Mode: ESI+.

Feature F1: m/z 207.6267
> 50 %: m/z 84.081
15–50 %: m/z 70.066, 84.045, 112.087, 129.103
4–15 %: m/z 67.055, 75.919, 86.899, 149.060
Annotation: No formula scored well. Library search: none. RT 15.8 min. CE 35.

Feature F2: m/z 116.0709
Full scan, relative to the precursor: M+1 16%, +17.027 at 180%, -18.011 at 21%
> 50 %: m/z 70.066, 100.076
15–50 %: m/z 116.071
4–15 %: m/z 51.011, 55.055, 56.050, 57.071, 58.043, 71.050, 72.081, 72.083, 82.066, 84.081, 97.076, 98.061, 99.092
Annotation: Composition C5H10NO2+; not identified further. RT 15.8 min. CE 35.

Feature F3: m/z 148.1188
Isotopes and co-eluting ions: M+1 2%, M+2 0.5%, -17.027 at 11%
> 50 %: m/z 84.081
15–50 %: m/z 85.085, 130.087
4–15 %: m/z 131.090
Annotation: No formula scored well. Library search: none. RT 15.8 min. CE 35.

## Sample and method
Organism: Bacteroides fragilis
Acquired on: Thermo Q-Exactive HF
Sample: method: HILIC-HRMS; time: 24 h; strain: ATCC 25285; material: microbial cells; treatment: 13C-labelled inulin tracer; sample source: Bacteroides fragilis cells
Dataset: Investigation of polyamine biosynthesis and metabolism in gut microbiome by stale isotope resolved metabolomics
